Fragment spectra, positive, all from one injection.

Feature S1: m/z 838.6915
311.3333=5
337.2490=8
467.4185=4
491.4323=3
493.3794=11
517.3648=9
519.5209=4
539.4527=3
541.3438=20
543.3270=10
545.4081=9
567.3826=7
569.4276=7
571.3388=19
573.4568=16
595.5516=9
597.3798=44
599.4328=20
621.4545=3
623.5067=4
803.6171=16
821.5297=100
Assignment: Ion formula probably C53H92NO6+. This scan alone may not settle the call. Some main peaks are unassigned, so the spectrum may be mixed. Eluted at 1168 s.

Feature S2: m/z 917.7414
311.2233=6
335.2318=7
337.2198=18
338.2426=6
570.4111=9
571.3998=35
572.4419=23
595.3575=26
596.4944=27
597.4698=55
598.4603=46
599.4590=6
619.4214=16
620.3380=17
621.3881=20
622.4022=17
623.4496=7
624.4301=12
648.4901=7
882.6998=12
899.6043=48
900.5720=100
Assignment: Ion formula probably C59H98NO6+. What was isolated is the M+1 isotope of that ion. Eluted at 1169 s.

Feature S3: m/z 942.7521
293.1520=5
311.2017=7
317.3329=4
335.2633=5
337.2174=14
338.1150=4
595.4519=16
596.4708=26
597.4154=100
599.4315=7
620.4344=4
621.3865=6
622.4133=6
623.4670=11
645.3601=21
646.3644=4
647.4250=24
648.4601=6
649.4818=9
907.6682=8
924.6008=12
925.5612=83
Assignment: Ion formula probably C61H100NO6+. Eluted at 1174 s.
Annotated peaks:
  649.4818 = C42H65O5+
  648.4601 = C41H62NO5+
  647.4250 = C41H59O6+
  623.4670 = C40H63O5+
  622.4133 = C38H56NO6+
  620.4344 = C39H58NO5+
  599.4315 = C37H59O6+
  597.4154 = C37H57O6+
  596.4708 = C38H62NO4+
  595.4519 = C42H59O2+
  337.2174 = C23H29O2+
  311.2017 = C21H27O2+
  293.1520 = C20H21O2+

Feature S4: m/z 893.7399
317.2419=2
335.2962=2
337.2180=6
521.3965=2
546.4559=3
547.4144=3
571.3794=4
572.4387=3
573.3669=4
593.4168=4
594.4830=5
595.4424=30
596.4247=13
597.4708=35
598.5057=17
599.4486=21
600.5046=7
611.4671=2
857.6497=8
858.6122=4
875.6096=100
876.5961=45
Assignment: Ion formula probably C57H98NO6+. What was isolated is the M+1 isotope of that ion. Eluted at 1175 s.

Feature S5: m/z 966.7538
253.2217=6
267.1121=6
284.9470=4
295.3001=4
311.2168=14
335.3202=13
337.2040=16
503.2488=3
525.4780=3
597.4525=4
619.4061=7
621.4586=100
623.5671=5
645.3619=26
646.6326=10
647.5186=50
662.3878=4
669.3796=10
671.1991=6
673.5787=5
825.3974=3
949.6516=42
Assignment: Ion formula probably C63H100NO6+. This scan alone may not settle the call. Eluted at 1179 s.
Annotated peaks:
  673.5787 = C43H77O5+
  646.6326 = C46H80N+
  623.5671 = C39H75O5+
  597.4525 = C38H61O5+

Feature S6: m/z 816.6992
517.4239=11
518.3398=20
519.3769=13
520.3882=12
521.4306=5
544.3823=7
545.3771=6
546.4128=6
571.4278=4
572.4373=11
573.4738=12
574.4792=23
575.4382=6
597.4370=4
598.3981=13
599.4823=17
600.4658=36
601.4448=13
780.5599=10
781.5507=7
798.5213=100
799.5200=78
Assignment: Ion formula probably C47H96N2O6P+. What was isolated is the M+1 isotope of that ion. Eluted at 1180 s.

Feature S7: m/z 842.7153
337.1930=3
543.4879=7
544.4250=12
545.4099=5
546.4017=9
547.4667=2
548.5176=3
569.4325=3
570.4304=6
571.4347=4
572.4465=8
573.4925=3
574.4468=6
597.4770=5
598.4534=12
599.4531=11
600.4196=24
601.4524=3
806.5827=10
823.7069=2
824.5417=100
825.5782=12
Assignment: Ion formula probably C53H96NO6+. This scan alone may not settle the call. Some main peaks are unassigned, so the spectrum may be mixed. Eluted at 1181 s.

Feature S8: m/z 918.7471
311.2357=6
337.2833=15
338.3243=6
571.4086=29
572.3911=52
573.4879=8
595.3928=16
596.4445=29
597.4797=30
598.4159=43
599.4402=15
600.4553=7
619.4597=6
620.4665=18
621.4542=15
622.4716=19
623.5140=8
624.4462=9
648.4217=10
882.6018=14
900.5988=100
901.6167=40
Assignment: Ion formula probably C59H100NO6+. This scan alone may not settle the call. Some main peaks are unassigned, so the spectrum may be mixed. Eluted at 1183 s.

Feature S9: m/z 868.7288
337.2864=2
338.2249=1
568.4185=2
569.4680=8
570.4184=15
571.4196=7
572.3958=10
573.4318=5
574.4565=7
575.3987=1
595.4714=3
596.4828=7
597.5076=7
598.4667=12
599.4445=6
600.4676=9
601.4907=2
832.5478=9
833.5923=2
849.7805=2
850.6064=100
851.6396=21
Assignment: Ion formula probably C55H96NO6+. What was isolated is the M+2 isotope of that ion. Eluted at 1184 s.

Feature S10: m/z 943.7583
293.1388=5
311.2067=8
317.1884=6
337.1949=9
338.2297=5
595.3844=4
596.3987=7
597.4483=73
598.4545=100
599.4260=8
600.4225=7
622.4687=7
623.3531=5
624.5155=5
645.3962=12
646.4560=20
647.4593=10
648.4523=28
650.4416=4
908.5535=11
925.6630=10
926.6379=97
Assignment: Ion formula probably C61H100NO6+. Eluted at 1186 s.

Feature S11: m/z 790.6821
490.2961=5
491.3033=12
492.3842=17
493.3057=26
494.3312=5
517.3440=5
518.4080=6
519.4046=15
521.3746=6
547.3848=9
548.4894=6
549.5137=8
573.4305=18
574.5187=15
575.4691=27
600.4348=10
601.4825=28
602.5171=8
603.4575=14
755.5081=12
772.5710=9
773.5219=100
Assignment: Ion formula probably C49H90NO6+. What was isolated is the M+2 isotope of that ion. Eluted at 1187 s.

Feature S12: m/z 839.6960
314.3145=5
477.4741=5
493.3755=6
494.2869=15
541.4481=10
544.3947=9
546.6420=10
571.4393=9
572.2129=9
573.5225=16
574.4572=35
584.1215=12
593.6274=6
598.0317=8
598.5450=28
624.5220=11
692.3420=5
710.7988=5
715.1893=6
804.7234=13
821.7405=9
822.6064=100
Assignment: Ion formula probably C53H92NO6+. What was isolated is the M+1 isotope of that ion. Eluted at 1190 s.

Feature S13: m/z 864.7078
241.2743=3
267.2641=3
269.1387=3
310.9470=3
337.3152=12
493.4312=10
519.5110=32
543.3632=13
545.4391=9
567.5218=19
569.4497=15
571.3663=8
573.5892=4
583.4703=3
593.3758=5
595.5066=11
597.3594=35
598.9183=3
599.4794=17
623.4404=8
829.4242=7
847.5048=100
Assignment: Ion formula probably C55H94NO6+. Some main peaks are unassigned, so the spectrum may be mixed. Eluted at 1191 s.

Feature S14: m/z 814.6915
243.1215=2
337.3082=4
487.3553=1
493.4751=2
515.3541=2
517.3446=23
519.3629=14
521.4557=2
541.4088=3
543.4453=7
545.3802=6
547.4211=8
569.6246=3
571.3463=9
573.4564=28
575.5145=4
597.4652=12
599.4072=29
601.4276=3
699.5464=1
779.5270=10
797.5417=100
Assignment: Ion formula probably C51H92NO6+. Some main peaks are unassigned, so the spectrum may be mixed. Eluted at 1197 s.

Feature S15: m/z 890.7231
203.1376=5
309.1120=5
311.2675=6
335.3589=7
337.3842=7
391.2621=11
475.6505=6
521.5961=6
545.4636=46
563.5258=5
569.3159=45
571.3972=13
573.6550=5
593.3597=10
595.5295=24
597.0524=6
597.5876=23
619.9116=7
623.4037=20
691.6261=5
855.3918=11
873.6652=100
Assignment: Ion formula probably C57H96NO6+. Some main peaks are unassigned, so the spectrum may be mixed. Eluted at 1197 s.

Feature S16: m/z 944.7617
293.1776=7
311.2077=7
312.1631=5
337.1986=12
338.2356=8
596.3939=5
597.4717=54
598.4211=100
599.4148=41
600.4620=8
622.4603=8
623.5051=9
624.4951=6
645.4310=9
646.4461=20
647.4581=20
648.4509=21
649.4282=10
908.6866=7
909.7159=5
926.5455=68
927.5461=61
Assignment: Ion formula probably C61H102NO6+. This scan alone may not settle the call. Eluted at 1198 s.
Annotated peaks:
  646.4461 = C41H60NO5+
  624.4951 = C40H66NO4+
  623.5051 = C41H67O4+
  600.4620 = C37H62NO5+
  597.4717 = C42H61O2+
  596.3939 = C36H54NO6+
  338.2356 = C19H32NO4+
  337.1986 = C19H29O5+

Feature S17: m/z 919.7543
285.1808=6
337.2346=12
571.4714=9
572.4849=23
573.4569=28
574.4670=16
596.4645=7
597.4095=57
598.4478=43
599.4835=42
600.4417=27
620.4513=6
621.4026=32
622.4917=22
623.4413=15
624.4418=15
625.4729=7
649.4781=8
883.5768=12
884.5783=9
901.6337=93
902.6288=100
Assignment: Ion formula probably C59H100NO6+. What was isolated is the M+1 isotope of that ion. Eluted at 1201 s.

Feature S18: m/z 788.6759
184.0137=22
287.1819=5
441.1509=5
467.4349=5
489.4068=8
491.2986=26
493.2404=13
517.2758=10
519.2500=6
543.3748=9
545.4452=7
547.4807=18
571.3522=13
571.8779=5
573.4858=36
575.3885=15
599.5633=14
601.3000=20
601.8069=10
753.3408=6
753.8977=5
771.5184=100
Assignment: Ion formula probably C49H90NO6+. Some main peaks are unassigned, so the spectrum may be mixed. Eluted at 1202 s.

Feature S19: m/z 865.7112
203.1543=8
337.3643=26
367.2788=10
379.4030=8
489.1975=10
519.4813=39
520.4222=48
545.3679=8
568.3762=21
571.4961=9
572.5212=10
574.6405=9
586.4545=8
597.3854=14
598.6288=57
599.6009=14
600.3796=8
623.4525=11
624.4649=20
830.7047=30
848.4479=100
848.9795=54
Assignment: Ion formula probably C55H94NO6+. What was isolated is the M+1 isotope of that ion. Eluted at 1203 s.

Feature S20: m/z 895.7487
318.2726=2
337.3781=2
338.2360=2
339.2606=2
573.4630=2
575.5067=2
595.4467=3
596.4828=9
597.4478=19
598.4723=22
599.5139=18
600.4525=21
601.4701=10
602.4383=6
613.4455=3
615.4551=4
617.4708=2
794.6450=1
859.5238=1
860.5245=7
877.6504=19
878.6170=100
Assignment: Ion formula probably C57H100NO6+. What was isolated is the M+1 isotope of that ion. Eluted at 1203 s.

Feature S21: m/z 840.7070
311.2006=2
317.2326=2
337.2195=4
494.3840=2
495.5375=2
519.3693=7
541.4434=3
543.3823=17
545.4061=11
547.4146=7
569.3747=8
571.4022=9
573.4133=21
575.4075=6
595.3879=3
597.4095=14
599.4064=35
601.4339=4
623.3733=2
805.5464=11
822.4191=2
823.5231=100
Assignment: Ion formula probably C53H94NO6+. This scan alone may not settle the call. Some main peaks are unassigned, so the spectrum may be mixed. Eluted at 1208 s.

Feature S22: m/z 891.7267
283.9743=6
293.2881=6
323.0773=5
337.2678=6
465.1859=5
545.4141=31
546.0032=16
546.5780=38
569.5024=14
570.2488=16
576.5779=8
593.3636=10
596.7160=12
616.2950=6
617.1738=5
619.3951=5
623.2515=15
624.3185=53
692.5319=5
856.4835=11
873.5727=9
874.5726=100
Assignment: Ion formula probably C57H96NO6+. What was isolated is the M+1 isotope of that ion. Eluted at 1211 s.

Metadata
Source: Mus musculus
MS platform: LTQ-FT Thermo Scientific
Method: phospholipid positive mode LC-MS, FT-ICR
Genotype: wild type
Material: hepatocyte lipid droplets
Treatment: fasted, normal chow diet
Dataset: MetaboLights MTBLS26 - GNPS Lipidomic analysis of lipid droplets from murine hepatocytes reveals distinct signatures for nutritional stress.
